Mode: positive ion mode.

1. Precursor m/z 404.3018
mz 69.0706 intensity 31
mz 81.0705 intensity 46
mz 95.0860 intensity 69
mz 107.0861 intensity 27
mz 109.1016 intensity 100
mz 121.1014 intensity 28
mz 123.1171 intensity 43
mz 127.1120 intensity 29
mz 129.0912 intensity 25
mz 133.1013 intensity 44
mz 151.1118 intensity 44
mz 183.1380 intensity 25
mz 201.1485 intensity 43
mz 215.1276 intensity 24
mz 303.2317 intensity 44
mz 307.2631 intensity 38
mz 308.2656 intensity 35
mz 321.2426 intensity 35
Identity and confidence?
Best ion formula, uncertain: C21H42NO6+. Estimated probability 0.54. It comes off at 673 s.
Fragment ions: 69.0706 = C5H9+; 81.0705 = C6H9+; 95.0860 = C7H11+; 107.0861 = C8H11+; 109.1016 = C8H13+; 123.1171 = C9H15+; 127.1120 = C8H15O+; 129.0912 = C7H13O2+; 133.1013 = C10H13+; 151.1118 = C10H15O+; 183.1380 = C11H19O2+; 201.1485 = C11H21O3+; 215.1276 = C11H19O4+; 303.2317 = C20H31O2+; 307.2631 = C20H35O2+; 321.2426 = C20H33O3+

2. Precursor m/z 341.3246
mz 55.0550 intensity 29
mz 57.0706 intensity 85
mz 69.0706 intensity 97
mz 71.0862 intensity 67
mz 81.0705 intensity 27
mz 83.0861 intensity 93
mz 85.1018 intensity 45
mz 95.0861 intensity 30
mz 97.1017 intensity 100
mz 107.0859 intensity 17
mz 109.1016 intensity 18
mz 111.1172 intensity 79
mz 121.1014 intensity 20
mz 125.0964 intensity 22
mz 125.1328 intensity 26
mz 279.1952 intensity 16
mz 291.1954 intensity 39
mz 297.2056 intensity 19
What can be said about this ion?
Best ion formula, uncertain: C22H45S+. Estimated probability 0.63. It comes off at 650 s.
Candidates, with the chance of each: 1-ethylsulfanyl-3,7,11,15-tetramethylhexadec-2-ene, CCSCC=C(C)CCCC(C)CCCC(C)CCCC(C)C as [M+H]+ 0.21; CC(=CC[S+](C)C)CCCC(C)CCCC(C)CCCC(C)C as [M]+ 0.07; something else 0.72
Fragment ions: 55.0550 = C4H7+; 57.0706 = C4H9+; 69.0706 = C5H9+; 71.0862 = C5H11+; 81.0705 = C6H9+; 83.0861 = C6H11+; 85.1018 = C6H13+; 95.0861 = C7H11+; 97.1017 = C7H13+; 109.1016 = C8H13+; 111.1172 = C8H15+; 125.1328 = C9H17+

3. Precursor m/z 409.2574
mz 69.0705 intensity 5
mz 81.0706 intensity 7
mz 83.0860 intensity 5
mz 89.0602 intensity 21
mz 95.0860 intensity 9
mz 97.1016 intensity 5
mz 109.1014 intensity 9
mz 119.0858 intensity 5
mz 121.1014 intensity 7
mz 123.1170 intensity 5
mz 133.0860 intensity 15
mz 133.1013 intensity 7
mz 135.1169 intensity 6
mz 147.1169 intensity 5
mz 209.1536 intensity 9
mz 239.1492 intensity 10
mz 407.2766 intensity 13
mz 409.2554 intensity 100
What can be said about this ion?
Best ion formula, uncertain: C21H38NaO6+. Another ion of the same compound would help confirm this. Estimated probability 0.68. It comes off at 665 s.
Fragment ions: 69.0705 = C5H9+; 81.0706 = C6H9+; 83.0860 = C6H11+; 95.0860 = C7H11+; 97.1016 = C7H13+; 109.1014 = C8H13+; 119.0858 = C9H11+; 123.1170 = C9H15+; 133.1013 = C10H13+; 135.1169 = C10H15+; 147.1169 = C11H15+; 209.1536 = C13H21O2+; 239.1492 = C10H23O6+; 409.2554 = precursor

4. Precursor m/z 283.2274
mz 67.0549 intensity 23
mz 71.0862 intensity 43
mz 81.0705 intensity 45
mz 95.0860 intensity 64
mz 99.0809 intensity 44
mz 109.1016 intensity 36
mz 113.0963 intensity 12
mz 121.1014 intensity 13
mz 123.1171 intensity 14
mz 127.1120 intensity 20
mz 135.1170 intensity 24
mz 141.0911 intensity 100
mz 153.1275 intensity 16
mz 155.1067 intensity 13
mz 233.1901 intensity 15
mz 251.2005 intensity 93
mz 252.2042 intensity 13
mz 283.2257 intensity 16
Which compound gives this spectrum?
A weak lead: FA 16:2;O methyl ester, C17H30O3, [M+H]+. Estimated probability 0.52. It comes off at 653 s.
Fragment ions: 67.0549 = C5H7+; 71.0862 = C5H11+; 81.0705 = C6H9+; 95.0860 = C7H11+; 99.0809 = C6H11O+; 109.1016 = C8H13+; 113.0963 = C7H13O+; 123.1171 = C9H15+; 127.1120 = C8H15O+; 135.1170 = C10H15+; 141.0911 = C8H13O2+; 153.1275 = C10H17O+; 155.1067 = C9H15O2+; 233.1901 = C16H25O+; 251.2005 = C16H27O2+; 283.2257 = precursor

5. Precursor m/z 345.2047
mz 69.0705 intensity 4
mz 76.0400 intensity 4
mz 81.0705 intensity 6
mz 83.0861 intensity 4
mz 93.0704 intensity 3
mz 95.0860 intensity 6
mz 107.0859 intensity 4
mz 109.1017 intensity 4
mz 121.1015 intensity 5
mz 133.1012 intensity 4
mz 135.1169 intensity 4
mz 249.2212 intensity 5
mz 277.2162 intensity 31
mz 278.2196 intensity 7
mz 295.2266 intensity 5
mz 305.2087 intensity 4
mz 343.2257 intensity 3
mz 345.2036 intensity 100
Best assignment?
Best ion formula, uncertain: C19H30NaO4+. Estimated probability 0.79. It comes off at 654 s.
Fragment ions: 69.0705 = C5H9+; 81.0705 = C6H9+; 83.0861 = C6H11+; 93.0704 = C7H9+; 95.0860 = C7H11+; 107.0859 = C8H11+; 109.1017 = C8H13+; 133.1012 = C10H13+; 135.1169 = C10H15+; 249.2212 = C17H29O+; 277.2162 = C18H29O2+; 345.2036 = precursor

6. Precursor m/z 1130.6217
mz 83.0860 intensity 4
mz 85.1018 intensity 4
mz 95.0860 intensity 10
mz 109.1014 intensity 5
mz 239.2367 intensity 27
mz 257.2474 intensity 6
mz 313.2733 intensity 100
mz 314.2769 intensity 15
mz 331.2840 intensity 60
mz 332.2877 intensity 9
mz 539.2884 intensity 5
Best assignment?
A weak lead: SQMG 16:0, C25H48O11S, [2M+NH4]+. Another ion of the same compound would help confirm this. Estimated probability 0.68. It comes off at 669 s.
Fragment ions: 83.0860 = C6H11+; 85.1018 = C6H13+; 95.0860 = C7H11+; 109.1014 = C8H13+; 239.2367 = C16H31O+; 257.2474 = C16H33O2+; 313.2733 = C19H37O3+; 331.2840 = C19H39O4+

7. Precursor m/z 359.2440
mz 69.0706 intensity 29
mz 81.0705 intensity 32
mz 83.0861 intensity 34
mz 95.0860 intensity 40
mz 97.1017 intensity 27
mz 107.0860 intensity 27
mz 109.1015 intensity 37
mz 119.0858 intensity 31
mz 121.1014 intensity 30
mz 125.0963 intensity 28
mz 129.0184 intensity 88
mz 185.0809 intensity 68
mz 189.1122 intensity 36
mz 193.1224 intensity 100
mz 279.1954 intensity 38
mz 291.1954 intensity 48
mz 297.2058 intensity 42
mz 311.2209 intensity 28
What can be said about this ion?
Best ion formula, uncertain: C19H35O6+. Estimated probability 0.66. It comes off at 636 s.
Fragment ions: 69.0706 = C5H9+; 81.0705 = C6H9+; 83.0861 = C6H11+; 95.0860 = C7H11+; 97.1017 = C7H13+; 107.0860 = C8H11+; 109.1015 = C8H13+; 119.0858 = C9H11+; 125.0963 = C8H13O+; 129.0184 = C5H5O4+; 185.0809 = C9H13O4+; 189.1122 = C9H17O4+; 193.1224 = C12H17O2+; 279.1954 = C17H27O3+; 291.1954 = C18H27O3+; 297.2058 = C17H29O4+; 311.2209 = C18H31O4+

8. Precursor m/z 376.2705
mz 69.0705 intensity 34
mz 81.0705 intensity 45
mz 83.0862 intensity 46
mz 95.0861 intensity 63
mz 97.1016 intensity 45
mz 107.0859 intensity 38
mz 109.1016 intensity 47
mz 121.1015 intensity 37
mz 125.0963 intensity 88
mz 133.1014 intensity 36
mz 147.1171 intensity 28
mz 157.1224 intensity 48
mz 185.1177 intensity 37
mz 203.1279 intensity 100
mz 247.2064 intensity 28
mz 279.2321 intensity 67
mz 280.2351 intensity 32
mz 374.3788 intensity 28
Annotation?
Best ion formula, uncertain: C19H38NO6+. Estimated probability 0.67. It comes off at 651 s.
Fragment ions: 69.0705 = C5H9+; 81.0705 = C6H9+; 83.0862 = C6H11+; 95.0861 = C7H11+; 97.1016 = C7H13+; 107.0859 = C8H11+; 109.1016 = C8H13+; 125.0963 = C8H13O+; 133.1014 = C10H13+; 147.1171 = C11H15+; 157.1224 = C9H17O2+; 185.1177 = C10H17O3+; 203.1279 = C10H19O4+; 247.2064 = C17H27O+; 279.2321 = C18H31O2+

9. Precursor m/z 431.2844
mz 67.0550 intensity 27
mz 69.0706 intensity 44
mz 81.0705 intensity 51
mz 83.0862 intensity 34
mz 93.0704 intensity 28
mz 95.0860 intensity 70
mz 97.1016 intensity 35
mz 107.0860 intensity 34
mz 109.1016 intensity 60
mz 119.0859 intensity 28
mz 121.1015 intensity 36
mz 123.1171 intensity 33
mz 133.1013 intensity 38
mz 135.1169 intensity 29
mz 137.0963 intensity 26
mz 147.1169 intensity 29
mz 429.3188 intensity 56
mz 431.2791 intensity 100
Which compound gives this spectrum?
Fragments with one fitting formula: 147.1169 C11H15+, 135.1169 C10H15+, 133.1013 C10H13+, 123.1171 C9H15+, 119.0859 C9H11+, 109.1016 C8H13+, 107.0860 C8H11+, 97.1016 C7H13+, 95.0860 C7H11+, 93.0704 C7H9+, 83.0862 C6H11+, 81.0705 C6H9+, 69.0706 C5H9+, 67.0550 C5H7+. No formula scored well. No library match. It comes off at 662 s.

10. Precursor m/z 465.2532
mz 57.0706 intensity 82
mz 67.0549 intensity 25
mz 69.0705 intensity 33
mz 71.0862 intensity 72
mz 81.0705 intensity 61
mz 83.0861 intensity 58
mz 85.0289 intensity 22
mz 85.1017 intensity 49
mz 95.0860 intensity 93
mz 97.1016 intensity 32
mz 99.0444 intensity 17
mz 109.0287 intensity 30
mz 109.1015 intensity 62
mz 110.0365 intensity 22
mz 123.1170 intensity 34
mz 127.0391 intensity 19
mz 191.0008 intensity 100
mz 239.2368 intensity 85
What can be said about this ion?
Fragments with one fitting formula: 123.1170 C9H15+, 109.1015 C8H13+, 109.0287 C6H5O2+, 99.0444 C5H7O2+, 97.1016 C7H13+, 95.0860 C7H11+, 85.1017 C6H13+, 85.0289 C4H5O2+, 83.0861 C6H11+, 81.0705 C6H9+, 71.0862 C5H11+, 69.0705 C5H9+, 67.0549 C5H7+, 57.0706 C4H9+. Formula candidates: C22H41O8S+ (score 0.09, explains 100%). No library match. It comes off at 669 s.

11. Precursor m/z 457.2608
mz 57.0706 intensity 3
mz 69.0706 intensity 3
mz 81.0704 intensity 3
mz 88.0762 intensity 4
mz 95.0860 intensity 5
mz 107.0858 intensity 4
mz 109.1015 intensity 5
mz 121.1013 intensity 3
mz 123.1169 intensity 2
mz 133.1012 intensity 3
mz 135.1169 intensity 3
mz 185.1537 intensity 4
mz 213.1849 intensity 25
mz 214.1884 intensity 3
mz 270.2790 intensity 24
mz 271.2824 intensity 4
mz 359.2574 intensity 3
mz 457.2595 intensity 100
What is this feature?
Best ion formula, uncertain: C27H37O6+. Estimated probability 0.57. It comes off at 666 s.
Fragment ions: 57.0706 = C4H9+; 69.0706 = C5H9+; 81.0704 = C6H9+; 95.0860 = C7H11+; 107.0858 = C8H11+; 109.1015 = C8H13+; 123.1169 = C9H15+; 133.1012 = C10H13+; 135.1169 = C10H15+; 185.1537 = C11H21O2+; 213.1849 = C13H25O2+; 359.2574 = C23H35O3+; 457.2595 = precursor

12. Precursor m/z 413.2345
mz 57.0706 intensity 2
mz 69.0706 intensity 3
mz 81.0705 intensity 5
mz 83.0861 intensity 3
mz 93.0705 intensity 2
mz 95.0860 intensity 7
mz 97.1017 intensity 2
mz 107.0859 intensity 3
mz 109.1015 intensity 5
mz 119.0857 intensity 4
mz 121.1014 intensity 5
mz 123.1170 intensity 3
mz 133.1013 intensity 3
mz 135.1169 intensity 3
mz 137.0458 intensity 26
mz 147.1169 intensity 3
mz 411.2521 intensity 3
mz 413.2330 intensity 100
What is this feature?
Fragments with one fitting formula: 147.1169 C11H15+, 135.1169 C10H15+, 133.1013 C10H13+, 123.1170 C9H15+, 119.0857 C9H11+, 109.1015 C8H13+, 107.0859 C8H11+, 97.1017 C7H13+, 95.0860 C7H11+, 93.0705 C7H9+, 83.0861 C6H11+, 81.0705 C6H9+, 69.0706 C5H9+, 57.0706 C4H9+. Formula candidates: C26H29N4O+ (score 0.18, explains 96%). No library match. It comes off at 652 s.

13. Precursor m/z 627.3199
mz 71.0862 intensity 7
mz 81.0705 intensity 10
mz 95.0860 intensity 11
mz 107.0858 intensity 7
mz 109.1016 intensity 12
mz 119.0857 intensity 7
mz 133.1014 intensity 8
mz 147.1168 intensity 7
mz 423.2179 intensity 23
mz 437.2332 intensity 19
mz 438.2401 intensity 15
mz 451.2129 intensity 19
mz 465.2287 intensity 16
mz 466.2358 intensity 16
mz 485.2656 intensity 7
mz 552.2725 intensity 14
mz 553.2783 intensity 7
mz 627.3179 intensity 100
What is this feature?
Fragments with one fitting formula: 147.1168 C11H15+, 133.1014 C10H13+, 119.0857 C9H11+, 109.1016 C8H13+, 107.0858 C8H11+, 95.0860 C7H11+, 81.0705 C6H9+, 71.0862 C5H11+. No formula scored well. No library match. It comes off at 670 s.

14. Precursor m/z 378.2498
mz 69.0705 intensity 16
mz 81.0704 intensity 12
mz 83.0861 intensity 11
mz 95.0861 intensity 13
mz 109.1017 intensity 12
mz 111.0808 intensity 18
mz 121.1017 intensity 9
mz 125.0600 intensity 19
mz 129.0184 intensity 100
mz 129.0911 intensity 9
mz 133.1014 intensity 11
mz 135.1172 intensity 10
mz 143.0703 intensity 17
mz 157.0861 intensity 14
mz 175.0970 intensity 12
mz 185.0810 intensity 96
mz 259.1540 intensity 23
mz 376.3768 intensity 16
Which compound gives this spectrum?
Likely Tributyl citrate, CCCCOC(=O)CC(O)(CC(=O)OCCCC)C(=O)OCCCC (C18H32O7, [M+NH4]+). Likely class: Carboxylic acids and derivatives. Estimated probability 0.78. It comes off at 637 s.
Candidates for C18H32O7 [M+NH4]+, with the chance of each: Tributyl citrate, CCCCOC(=O)CC(O)(CC(=O)OCCCC)C(=O)OCCCC 0.78; tris(2-methylpropyl) 2-hydroxypropane-1,2,3-tricarboxylate, CC(C)COC(=O)CC(O)(CC(=O)OCC(C)C)C(=O)OCC(C)C 0.06; 2-(2-dodecoxy-2-oxoethyl)-2-hydroxybutanedioic acid, CCCCCCCCCCCCOC(=O)CC(O)(CC(=O)O)C(=O)O 0.04; something else 0.12
Fragment ions: 69.0705 = C5H9+; 81.0704 = C6H9+; 83.0861 = C6H11+; 95.0861 = C7H11+; 109.1017 = C8H13+; 111.0808 = C7H11O+; 125.0600 = C7H9O2+; 129.0184 = C5H5O4+; 129.0911 = C7H13O2+; 133.1014 = C10H13+; 135.1172 = C10H15+; 143.0703 = C7H11O3+; 157.0861 = C8H13O3+; 175.0970 = C8H15O4+; 185.0810 = C9H13O4+; 259.1540 = C13H23O5+

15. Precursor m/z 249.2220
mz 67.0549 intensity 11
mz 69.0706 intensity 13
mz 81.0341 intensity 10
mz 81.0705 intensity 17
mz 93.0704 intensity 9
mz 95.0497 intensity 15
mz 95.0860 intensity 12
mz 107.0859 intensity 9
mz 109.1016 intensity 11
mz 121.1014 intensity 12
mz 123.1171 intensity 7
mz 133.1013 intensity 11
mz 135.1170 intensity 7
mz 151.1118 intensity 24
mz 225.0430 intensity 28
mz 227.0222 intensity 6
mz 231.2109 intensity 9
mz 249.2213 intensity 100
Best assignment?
Ion formula C17H29O+; adduct and structure open. Estimated probability 0.98. It comes off at 675 s.
Fragment ions: 67.0549 = C5H7+; 69.0706 = C5H9+; 81.0341 = C5H5O+; 81.0705 = C6H9+; 93.0704 = C7H9+; 95.0497 = C6H7O+; 95.0860 = C7H11+; 107.0859 = C8H11+; 109.1016 = C8H13+; 123.1171 = C9H15+; 133.1013 = C10H13+; 135.1170 = C10H15+; 151.1118 = C10H15O+; 231.2109 = C17H27+; 249.2213 = precursor

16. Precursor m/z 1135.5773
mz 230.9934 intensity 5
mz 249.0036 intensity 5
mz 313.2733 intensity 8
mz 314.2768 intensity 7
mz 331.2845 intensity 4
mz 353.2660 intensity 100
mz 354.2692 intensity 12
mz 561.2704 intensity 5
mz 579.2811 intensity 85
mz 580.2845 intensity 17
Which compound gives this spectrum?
Best ion formula, uncertain: C50H96NaO22S2+. Some main peaks are unassigned, so the spectrum may be mixed. It comes off at 671 s.

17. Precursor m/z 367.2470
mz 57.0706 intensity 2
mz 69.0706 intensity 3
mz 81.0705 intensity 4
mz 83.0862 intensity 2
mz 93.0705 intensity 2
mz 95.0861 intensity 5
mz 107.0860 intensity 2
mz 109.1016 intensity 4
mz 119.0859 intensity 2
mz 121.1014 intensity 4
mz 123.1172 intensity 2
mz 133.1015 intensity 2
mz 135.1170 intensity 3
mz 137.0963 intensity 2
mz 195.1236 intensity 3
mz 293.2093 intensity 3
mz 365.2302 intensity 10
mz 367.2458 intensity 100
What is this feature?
Best ion formula, uncertain: C19H36NaO5+. Another ion of the same compound would help confirm this. Estimated probability 0.88. It comes off at 647 s.
Fragment ions: 57.0706 = C4H9+; 69.0706 = C5H9+; 81.0705 = C6H9+; 83.0862 = C6H11+; 93.0705 = C7H9+; 95.0861 = C7H11+; 107.0860 = C8H11+; 109.1016 = C8H13+; 119.0859 = C9H11+; 123.1172 = C9H15+; 133.1015 = C10H13+; 135.1170 = C10H15+; 137.0963 = C9H13O+; 195.1236 = C8H19O5+; 293.2093 = C16H30NaO3+; 367.2458 = precursor

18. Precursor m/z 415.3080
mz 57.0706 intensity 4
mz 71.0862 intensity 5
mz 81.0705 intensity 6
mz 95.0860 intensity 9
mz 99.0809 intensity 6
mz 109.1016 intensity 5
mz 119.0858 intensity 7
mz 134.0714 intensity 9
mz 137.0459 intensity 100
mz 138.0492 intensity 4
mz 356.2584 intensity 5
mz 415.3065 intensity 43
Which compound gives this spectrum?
Fragments with one fitting formula: 134.0714 C7H8N3+, 119.0858 C9H11+, 99.0809 C6H11O+, 95.0860 C7H11+, 81.0705 C6H9+. Formula candidates: C24H39N4O2+ (score 0.25, explains 96%). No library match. It comes off at 650 s.

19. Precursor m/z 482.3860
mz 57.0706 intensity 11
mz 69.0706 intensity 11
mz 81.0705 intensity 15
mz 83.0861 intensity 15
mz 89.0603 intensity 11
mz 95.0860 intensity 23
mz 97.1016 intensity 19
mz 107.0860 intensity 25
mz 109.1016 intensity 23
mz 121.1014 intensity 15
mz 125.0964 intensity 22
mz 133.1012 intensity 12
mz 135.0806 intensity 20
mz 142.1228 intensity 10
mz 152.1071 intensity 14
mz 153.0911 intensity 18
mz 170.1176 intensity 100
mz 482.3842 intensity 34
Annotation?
Formula candidates: C28H52NO5+ (score 0.87, explains 97%). If C28H52NO5+: assigned ions: 170.1176 C9H16NO2+, 153.0911 C9H13O2+, 152.1071 C9H14NO+, 142.1228 C8H16NO+, 135.0806 C9H11O+, 133.1012 C10H13+, 125.0964 C8H13O+, 109.1016 C8H13+, 107.0860 C8H11+, 97.1016 C7H13+, 95.0860 C7H11+, 83.0861 C6H11+, 81.0705 C6H9+, 69.0706 C5H9+, 57.0706 C4H9+. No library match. It comes off at 662 s.

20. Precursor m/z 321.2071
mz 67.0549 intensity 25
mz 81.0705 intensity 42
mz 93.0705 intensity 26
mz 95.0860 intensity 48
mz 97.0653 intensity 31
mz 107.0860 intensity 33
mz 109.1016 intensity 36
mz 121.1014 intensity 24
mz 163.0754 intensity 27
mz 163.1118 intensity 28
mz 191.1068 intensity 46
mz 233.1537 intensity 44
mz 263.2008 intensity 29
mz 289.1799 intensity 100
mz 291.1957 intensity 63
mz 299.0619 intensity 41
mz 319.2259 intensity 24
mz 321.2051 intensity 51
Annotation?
Losses from the precursor: CH2O to 291.1957, CH4O to 289.1799. Fragments with one fitting formula: 109.1016 C8H13+, 107.0860 C8H11+, 97.0653 C6H9O+, 95.0860 C7H11+, 93.0705 C7H9+, 81.0705 C6H9+, 67.0549 C5H7+. No formula scored well. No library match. It comes off at 639 s.

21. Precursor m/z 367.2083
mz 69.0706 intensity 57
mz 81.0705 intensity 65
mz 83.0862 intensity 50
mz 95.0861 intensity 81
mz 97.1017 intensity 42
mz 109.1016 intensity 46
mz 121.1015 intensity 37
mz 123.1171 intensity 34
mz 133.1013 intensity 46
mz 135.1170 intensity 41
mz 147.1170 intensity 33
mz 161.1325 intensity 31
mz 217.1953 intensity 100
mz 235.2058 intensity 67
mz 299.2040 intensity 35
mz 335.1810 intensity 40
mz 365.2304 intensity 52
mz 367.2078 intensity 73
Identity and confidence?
Losses from the precursor: CH4O to 335.1810. Fragments with one fitting formula: 161.1325 C12H17+, 147.1170 C11H15+, 135.1170 C10H15+, 133.1013 C10H13+, 123.1171 C9H15+, 109.1016 C8H13+, 97.1017 C7H13+, 95.0861 C7H11+, 83.0862 C6H11+, 81.0705 C6H9+, 69.0706 C5H9+. No formula scored well. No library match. It comes off at 643 s.

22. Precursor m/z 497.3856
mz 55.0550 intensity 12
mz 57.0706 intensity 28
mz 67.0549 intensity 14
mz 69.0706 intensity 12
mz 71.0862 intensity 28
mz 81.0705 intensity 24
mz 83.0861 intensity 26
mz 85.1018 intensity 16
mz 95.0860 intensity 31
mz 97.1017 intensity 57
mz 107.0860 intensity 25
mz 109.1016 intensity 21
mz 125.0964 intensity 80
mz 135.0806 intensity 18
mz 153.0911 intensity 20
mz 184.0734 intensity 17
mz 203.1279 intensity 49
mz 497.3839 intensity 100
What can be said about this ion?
Best ion formula, uncertain: C29H53O6+. It comes off at 657 s.
Fragment ions: 55.0550 = C4H7+; 57.0706 = C4H9+; 67.0549 = C5H7+; 69.0706 = C5H9+; 71.0862 = C5H11+; 81.0705 = C6H9+; 83.0861 = C6H11+; 85.1018 = C6H13+; 95.0860 = C7H11+; 97.1017 = C7H13+; 107.0860 = C8H11+; 109.1016 = C8H13+; 125.0964 = C8H13O+; 135.0806 = C9H11O+; 153.0911 = C9H13O2+; 184.0734 = C9H12O4+•; 203.1279 = C10H19O4+; 497.3839 = precursor

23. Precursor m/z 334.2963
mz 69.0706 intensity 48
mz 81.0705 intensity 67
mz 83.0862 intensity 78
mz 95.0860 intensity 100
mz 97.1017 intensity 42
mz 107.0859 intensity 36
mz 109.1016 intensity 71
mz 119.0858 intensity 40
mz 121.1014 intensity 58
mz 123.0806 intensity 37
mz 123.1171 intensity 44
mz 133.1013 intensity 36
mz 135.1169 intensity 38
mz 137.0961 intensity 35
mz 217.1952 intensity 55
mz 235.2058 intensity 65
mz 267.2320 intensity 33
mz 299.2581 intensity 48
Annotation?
Best ion formula, uncertain: C18H40NO4+. Estimated probability 0.66. It comes off at 647 s.
Fragment ions: 69.0706 = C5H9+; 81.0705 = C6H9+; 83.0862 = C6H11+; 95.0860 = C7H11+; 97.1017 = C7H13+; 107.0859 = C8H11+; 109.1016 = C8H13+; 119.0858 = C9H11+; 123.0806 = C8H11O+; 123.1171 = C9H15+; 133.1013 = C10H13+; 135.1169 = C10H15+; 137.0961 = C9H13O+; 217.1952 = C16H25+; 235.2058 = C16H27O+; 267.2320 = C17H31O2+; 299.2581 = C18H35O3+

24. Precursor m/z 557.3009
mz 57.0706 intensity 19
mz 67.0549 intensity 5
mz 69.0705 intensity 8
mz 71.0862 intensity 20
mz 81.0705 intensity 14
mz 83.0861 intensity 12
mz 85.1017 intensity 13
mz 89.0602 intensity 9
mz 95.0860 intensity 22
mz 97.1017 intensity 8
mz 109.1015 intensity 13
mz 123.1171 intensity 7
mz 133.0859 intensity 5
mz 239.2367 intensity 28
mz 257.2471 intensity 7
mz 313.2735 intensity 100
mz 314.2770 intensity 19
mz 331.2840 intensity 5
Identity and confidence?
Likely the lipid SQMG 16:0 (C25H48O11S, [M+H]+). Estimated probability 0.71. It comes off at 674 s.
Fragment ions: 57.0706 = C4H9+; 67.0549 = C5H7+; 69.0705 = C5H9+; 71.0862 = C5H11+; 81.0705 = C6H9+; 83.0861 = C6H11+; 85.1017 = C6H13+; 89.0602 = C4H9O2+; 95.0860 = C7H11+; 97.1017 = C7H13+; 109.1015 = C8H13+; 123.1171 = C9H15+; 133.0859 = C6H13O3+; 239.2367 = C16H31O+; 257.2471 = C16H33O2+; 313.2735 = C19H37O3+; 331.2840 = C19H39O4+

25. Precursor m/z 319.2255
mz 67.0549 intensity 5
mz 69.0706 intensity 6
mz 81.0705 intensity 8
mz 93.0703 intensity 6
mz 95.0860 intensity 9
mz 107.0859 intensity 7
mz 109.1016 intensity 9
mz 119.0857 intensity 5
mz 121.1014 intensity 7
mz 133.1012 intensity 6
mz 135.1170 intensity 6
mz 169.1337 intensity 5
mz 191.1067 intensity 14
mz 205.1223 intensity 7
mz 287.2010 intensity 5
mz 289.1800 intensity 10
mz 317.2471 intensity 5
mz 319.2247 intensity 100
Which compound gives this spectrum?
Ion formula C18H32NaO3+; adduct and structure open. Another ion of the same compound would help confirm this. Estimated probability 0.98. It comes off at 647 s.
Fragment ions: 67.0549 = C5H7+; 69.0706 = C5H9+; 81.0705 = C6H9+; 93.0703 = C7H9+; 95.0860 = C7H11+; 107.0859 = C8H11+; 109.1016 = C8H13+; 119.0857 = C9H11+; 133.1012 = C10H13+; 135.1170 = C10H15+; 319.2247 = precursor

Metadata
Listed for the study as a whole: Synechococcus, environmental samples
Mass spectrometer: Q Exactive HF-X
Preparation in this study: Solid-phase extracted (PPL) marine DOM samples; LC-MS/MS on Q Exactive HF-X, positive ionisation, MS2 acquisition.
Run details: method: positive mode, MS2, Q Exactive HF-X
Dataset: DOM Interlab-LCMS 2021 - lab 18
